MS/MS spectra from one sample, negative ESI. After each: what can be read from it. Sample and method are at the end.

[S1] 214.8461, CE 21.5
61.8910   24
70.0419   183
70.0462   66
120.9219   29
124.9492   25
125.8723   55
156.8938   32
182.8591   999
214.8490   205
Reads as inorganic or metal-containing ion. A better scan would help confirm this. The spectrum may be mixed. Retention time: 2178 s.

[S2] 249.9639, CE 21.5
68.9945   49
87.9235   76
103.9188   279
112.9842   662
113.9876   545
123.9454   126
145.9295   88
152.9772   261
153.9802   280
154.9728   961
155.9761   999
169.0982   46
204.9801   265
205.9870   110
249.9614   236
Reads as inorganic or metal-containing ion. The spectrum may be mixed. Retention time: 2174 s.

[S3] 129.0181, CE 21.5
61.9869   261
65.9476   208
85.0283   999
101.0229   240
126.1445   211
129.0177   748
Reads as inorganic or metal-containing ion. A better scan would help confirm this. The spectrum may be mixed. Retention time: 2179 s.

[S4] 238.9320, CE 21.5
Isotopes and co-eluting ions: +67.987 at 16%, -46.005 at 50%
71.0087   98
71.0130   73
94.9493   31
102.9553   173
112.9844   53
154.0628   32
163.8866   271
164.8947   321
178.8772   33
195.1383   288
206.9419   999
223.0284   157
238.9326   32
Reads as inorganic or metal-containing ion. Retention time: 2170 s.

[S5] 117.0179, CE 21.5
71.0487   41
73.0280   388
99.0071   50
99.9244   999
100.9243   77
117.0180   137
Reads as inorganic or metal-containing ion. The spectrum may be mixed. Retention time: 2173 s.

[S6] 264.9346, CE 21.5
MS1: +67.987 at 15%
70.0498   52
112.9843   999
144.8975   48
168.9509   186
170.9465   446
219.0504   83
Reads as inorganic or metal-containing ion. Retention time: 2168 s.

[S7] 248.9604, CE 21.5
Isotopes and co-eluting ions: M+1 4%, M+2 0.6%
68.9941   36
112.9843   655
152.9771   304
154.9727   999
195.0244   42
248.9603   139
Reads as inorganic or metal-containing ion. Retention time: 2179 s.

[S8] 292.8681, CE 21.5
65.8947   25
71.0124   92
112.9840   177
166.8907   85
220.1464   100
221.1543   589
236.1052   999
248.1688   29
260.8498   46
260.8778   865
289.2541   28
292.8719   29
Reads as inorganic or metal-containing ion. A better scan would help confirm this. The spectrum may be mixed. Retention time: 2176 s.

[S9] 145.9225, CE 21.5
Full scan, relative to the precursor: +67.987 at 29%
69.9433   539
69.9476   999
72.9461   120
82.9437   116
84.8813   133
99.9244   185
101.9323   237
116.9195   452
Reads as inorganic or metal-containing ion. Retention time: 2168 s.

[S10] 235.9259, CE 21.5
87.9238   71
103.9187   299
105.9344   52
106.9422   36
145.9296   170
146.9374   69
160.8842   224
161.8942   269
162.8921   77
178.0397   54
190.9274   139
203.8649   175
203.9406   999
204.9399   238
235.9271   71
Reads as inorganic or metal-containing ion. Retention time: 2174 s.

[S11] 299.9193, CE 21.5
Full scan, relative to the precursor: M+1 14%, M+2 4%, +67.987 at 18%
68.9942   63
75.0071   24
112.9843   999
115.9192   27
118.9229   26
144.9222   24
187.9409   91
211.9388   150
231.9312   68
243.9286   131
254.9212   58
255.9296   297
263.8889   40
Reads as inorganic or metal-containing ion. Retention time: 2179 s.

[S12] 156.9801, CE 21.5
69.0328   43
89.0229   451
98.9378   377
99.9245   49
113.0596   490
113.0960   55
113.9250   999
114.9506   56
Reads as inorganic or metal-containing ion. A better scan would help confirm this. The spectrum may be mixed. Retention time: 2177 s.

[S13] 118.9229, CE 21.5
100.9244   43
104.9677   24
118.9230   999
Reads as inorganic or metal-containing ion. A better scan would help confirm this. The spectrum may be mixed. Retention time: 2176 s.

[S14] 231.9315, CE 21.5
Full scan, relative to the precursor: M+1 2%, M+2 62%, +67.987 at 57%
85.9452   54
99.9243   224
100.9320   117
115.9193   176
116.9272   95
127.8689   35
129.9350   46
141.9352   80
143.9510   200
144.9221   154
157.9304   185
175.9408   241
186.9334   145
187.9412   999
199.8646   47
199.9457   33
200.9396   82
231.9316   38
Reads as inorganic or metal-containing ion. Retention time: 2177 s.

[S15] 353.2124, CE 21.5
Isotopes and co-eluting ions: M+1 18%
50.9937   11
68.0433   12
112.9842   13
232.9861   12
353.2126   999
Tentative composition C23H29O3-. A better scan would help confirm this. Retention time: 2169 s.

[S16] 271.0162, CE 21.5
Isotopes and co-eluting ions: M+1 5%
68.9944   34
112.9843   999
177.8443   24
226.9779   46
Reads as inorganic or metal-containing ion. Retention time: 2172 s.

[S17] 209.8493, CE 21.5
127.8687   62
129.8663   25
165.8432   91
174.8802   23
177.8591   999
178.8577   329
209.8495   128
Reads as inorganic or metal-containing ion. Retention time: 2171 s.

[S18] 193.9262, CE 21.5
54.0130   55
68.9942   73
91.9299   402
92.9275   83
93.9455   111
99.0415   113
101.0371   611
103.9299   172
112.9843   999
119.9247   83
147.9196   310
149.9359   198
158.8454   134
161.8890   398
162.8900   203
Reads as inorganic or metal-containing ion. The spectrum may be mixed. Retention time: 2177 s.

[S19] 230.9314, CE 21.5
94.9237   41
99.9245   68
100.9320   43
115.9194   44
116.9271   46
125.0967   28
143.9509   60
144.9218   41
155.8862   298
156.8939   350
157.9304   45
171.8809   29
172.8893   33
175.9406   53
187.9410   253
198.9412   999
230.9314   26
Reads as inorganic or metal-containing ion. Retention time: 2174 s.

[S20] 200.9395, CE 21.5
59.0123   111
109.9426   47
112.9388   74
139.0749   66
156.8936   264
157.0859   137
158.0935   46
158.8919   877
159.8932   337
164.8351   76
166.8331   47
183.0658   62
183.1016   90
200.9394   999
Reads as inorganic or metal-containing ion. The spectrum may be mixed. Retention time: 2168 s.

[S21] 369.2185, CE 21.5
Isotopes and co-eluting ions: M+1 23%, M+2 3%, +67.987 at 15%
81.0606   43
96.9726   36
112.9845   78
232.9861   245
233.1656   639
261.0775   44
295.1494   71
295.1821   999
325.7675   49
Ranked ion formulas (unconfirmed): C22H29N2O3-, score 0.80. Top candidate: [M-H]- of C22H30N2O3. If C22H29N2O3-: assigned ions: 295.1821 C19H23N2O-, 233.1656 C14H21N2O-. Retention time: 2170 s.

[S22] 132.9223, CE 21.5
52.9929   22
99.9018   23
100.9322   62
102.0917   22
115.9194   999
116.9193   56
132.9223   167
Reads as inorganic or metal-containing ion. A better scan would help confirm this. Retention time: 2171 s.

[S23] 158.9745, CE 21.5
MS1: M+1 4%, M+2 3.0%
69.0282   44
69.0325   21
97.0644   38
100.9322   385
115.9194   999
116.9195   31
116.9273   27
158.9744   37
Reads as inorganic or metal-containing ion. Retention time: 2180 s.

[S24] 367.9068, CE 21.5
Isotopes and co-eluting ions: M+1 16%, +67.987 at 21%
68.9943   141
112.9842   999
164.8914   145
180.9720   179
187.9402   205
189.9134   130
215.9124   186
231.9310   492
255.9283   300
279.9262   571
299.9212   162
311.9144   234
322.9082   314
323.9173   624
Reads as inorganic or metal-containing ion. Retention time: 2176 s.

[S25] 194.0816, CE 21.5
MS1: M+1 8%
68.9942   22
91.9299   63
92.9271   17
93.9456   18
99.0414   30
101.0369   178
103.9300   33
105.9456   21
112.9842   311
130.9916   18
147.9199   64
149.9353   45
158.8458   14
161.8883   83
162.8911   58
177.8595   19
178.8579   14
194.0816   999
Reads as inorganic or metal-containing ion. A better scan would help confirm this. Retention time: 2181 s.

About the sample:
Organism: Solanum lycopersicum
MS platform: Thermo Q Exactive Plus Orbitrap
Sample metadata: method: C30 reversed phase, negative mode; extract: isopropanol/chloroform/methanol lipid extraction; strain: Moneymaker; treatment: hypoxia (48 h waterlogging); material: roots; chromatography: Reversed phase; Thermo Accucore C30 (150 x 2.1mm,2.6um)
Data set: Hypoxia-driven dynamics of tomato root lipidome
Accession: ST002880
